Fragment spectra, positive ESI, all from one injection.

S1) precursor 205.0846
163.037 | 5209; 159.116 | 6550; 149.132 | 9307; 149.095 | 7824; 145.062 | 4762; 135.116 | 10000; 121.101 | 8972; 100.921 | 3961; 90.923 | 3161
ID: Best ion formula, uncertain: C12H13O3+. Retention 4151 s.

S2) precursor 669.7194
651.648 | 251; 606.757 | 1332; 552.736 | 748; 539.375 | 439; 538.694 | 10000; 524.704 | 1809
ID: Reads as inorganic or metal-containing ion. Retention 4075 s.

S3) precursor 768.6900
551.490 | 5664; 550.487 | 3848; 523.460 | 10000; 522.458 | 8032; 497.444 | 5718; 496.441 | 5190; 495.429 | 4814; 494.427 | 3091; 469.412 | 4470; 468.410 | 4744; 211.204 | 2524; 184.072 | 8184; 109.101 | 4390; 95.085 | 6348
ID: Fragments with one fitting formula: 109.101 C8H13+, 95.085 C7H11+. Retention 4120 s.

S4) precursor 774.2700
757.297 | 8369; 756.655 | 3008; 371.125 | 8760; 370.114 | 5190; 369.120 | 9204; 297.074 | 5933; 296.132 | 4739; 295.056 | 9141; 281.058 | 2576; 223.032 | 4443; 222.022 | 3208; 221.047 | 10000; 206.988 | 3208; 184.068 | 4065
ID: Reads as siloxane background ion. A better scan would help confirm this. Retention 3924 s.

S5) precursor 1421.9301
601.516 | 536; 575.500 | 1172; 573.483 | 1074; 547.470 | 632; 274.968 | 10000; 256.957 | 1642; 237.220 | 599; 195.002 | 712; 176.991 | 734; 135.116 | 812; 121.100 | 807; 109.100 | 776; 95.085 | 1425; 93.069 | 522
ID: Fragments with one fitting formula: 135.116 C10H15+, 121.100 C9H13+, 109.100 C8H13+, 95.085 C7H11+, 93.069 C7H9+. Retention 3915 s.

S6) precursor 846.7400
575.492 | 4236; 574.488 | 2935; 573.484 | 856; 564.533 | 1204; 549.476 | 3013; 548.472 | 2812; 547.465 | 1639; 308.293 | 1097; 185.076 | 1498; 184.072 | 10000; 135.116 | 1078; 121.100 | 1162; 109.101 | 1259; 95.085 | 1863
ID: Fragments with one fitting formula: 135.116 C10H15+, 121.100 C9H13+, 109.101 C8H13+, 95.085 C7H11+. Retention 4144 s.

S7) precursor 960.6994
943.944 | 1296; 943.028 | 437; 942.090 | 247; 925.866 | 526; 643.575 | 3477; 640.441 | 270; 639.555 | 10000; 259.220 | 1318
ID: Best ion formula, uncertain: C63H94NO6+. A better scan would help confirm this. Retention 4136 s.
Peaks:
m/z 643.575 C46H75O+

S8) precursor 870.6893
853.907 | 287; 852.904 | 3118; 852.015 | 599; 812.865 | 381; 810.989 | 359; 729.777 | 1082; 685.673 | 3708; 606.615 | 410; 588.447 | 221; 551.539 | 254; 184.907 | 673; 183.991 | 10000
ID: Best ion formula, uncertain: C50H97NO8P+. Class: Glycerophospholipids. Retention 4075 s.
Peaks:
m/z 183.991 C7H5O4P+•
m/z 606.615 C40H80NO2+

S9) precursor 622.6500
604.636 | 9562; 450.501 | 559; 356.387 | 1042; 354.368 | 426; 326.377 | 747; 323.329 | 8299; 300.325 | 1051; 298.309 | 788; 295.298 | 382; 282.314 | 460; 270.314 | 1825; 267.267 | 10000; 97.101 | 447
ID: Best ion formula, uncertain: C41H84NO2+. Retention 4038 s.
Peaks:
m/z 97.101 C7H13+
m/z 267.267 C18H35O+
m/z 270.314 C18H40N+
m/z 282.314 C19H40N+
m/z 298.309 C19H40NO+
m/z 300.325 C19H42NO+
m/z 323.329 C22H43O+
m/z 326.377 C22H48N+
m/z 356.387 C23H50NO+
m/z 450.501 C31H64N+ (C10H20O2 lost)
m/z 604.636 C41H82NO+ (H2O lost)

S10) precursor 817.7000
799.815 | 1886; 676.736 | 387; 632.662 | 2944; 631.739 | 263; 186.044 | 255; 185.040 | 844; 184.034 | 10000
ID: Best ion formula, uncertain: C47H96N2O6P+. What was isolated is the M+2 isotope of that ion. Retention 3996 s.

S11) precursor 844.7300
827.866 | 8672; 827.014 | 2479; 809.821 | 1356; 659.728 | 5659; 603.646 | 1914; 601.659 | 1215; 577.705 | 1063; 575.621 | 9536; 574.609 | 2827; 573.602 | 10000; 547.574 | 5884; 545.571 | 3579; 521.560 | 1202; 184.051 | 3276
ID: Best ion formula, uncertain: C53H98NO6+. A better scan would help confirm this. Retention 4131 s.

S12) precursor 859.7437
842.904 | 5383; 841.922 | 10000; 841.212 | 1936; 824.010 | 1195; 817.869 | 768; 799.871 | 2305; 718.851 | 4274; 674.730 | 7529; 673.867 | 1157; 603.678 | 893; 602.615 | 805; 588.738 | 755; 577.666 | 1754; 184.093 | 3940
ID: Best ion formula, uncertain: C53H99N2O6+. This ion alone may not settle the call. Retention 4138 s.

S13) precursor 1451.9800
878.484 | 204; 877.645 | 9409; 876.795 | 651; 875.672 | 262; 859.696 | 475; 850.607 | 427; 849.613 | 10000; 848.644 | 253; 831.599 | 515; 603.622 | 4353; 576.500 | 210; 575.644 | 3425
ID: Best ion formula, uncertain: C79H146NaO17P2+. A better scan would help confirm this. Much of the strong signal is not assigned to this ion. Retention 4028 s.

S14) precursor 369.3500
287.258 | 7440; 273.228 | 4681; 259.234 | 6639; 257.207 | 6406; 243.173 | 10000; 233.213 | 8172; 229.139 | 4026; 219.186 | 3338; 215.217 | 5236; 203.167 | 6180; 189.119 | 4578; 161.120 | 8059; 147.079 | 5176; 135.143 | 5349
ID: Composition C27H45+; not identified further. A better scan would help confirm this. Much of the strong signal is not assigned to this ion. Retention 4039 s.

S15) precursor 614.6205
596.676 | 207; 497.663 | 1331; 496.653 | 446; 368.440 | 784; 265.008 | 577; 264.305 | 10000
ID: Best ion formula, uncertain: C42H80NO+. A better scan would help confirm this. Much of the strong signal is not assigned to this ion. Retention 3960 s.

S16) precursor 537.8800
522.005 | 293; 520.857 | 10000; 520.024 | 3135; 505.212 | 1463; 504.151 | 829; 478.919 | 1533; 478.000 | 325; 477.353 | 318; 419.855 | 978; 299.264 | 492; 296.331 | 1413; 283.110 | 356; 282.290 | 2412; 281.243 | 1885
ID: Reads as inorganic or metal-containing ion. A better scan would help confirm this. Retention 4148 s.

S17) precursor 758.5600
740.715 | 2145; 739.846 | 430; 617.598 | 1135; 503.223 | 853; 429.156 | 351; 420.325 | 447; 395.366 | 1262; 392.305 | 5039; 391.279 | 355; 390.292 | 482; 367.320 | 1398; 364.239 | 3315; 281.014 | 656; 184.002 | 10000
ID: Best ion formula, uncertain: C42H81NO8P+. A better scan would help confirm this. Retention 3954 s.
Peaks:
m/z 367.320 C23H43O3+
m/z 395.366 C29H47+

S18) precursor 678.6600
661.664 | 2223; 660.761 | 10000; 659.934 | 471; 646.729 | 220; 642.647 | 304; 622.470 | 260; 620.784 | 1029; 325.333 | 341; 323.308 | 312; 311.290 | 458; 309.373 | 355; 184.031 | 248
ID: Reads as inorganic or metal-containing ion. Retention 3957 s.

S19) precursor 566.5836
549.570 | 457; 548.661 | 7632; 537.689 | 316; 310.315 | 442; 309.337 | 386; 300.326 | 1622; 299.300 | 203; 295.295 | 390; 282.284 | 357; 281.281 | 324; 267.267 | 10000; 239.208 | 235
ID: Likely formula C37H75NO2 ([M+H]+, ion C37H76NO2+). A better scan would help confirm this. Retention 3886 s.
Peaks:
m/z 267.267 C18H35O+
m/z 300.326 C19H42NO+

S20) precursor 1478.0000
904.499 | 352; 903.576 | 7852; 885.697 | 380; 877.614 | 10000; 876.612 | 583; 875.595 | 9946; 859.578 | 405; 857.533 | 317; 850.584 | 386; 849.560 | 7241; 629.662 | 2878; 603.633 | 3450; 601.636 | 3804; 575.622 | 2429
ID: Best ion formula, uncertain: C81H148NaO17P2+. A better scan would help confirm this. Much of the strong signal is not assigned to this ion. Retention 4022 s.

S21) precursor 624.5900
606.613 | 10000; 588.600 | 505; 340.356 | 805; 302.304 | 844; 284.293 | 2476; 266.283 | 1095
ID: Composition C39H78NO4+; not identified further. Retention 3883 s.

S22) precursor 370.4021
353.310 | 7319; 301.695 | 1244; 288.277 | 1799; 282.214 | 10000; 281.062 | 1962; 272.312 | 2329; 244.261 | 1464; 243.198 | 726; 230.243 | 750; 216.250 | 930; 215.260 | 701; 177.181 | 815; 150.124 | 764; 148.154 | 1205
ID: Best ion formula, uncertain: C24H52NO+. Much of the strong signal is not assigned to this ion. Retention 3920 s.

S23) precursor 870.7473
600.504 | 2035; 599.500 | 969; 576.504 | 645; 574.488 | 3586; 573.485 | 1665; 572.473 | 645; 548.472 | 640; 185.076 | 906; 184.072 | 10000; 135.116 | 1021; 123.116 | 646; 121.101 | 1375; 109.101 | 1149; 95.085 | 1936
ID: Fragments with one fitting formula: 135.116 C10H15+, 123.116 C9H15+, 121.101 C9H13+, 109.101 C8H13+, 95.085 C7H11+. Retention 4159 s.

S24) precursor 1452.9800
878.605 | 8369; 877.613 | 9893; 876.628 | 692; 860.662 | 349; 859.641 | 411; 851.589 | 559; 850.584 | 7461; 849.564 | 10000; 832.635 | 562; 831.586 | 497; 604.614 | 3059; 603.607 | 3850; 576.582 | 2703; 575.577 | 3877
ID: Best ion formula, uncertain: C79H146NaO17P2+. What was isolated is the M+1 isotope of that ion. Retention 3997 s.

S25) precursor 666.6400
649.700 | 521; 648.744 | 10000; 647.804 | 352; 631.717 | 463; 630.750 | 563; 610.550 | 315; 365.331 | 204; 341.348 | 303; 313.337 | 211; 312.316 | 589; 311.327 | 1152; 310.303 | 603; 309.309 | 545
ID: Best ion formula, uncertain: C42H84NO4+. A better scan would help confirm this. Much of the strong signal is not assigned to this ion. Retention 3894 s.

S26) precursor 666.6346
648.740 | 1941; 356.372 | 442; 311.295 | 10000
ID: Best ion formula, uncertain: C42H84NO4+. Retention 4017 s.

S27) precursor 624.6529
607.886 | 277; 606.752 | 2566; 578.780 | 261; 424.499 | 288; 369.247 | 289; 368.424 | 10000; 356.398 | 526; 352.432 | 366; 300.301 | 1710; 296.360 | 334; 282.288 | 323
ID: Best ion formula, uncertain: C41H84NO2+. What was isolated is the M+2 isotope of that ion. Retention 4042 s.

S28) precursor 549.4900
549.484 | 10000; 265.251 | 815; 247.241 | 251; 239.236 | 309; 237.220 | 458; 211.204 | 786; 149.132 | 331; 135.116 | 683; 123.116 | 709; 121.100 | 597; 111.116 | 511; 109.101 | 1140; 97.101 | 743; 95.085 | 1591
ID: Fragments with one fitting formula: 149.132 C11H17+, 135.116 C10H15+, 123.116 C9H15+, 121.100 C9H13+, 111.116 C8H15+, 109.101 C8H13+, 97.101 C7H13+, 95.085 C7H11+. Retention 4172 s.

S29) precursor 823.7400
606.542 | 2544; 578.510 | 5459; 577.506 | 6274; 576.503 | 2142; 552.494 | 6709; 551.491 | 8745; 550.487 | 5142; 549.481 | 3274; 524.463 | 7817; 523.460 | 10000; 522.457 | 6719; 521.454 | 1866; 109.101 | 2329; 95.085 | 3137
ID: Fragments with one fitting formula: 109.101 C8H13+, 95.085 C7H11+. Retention 4175 s.

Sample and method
Sample origin: Homo sapiens
Mass spectrometer: LTQ Orbitrap Velos
Treatment: icMERS-CoV infection
Extract: MPLEx chloroform/methanol, lipid phase
Method: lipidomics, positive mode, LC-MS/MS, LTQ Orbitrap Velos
Material: primary human airway epithelial cells
Time: 48 h
Study: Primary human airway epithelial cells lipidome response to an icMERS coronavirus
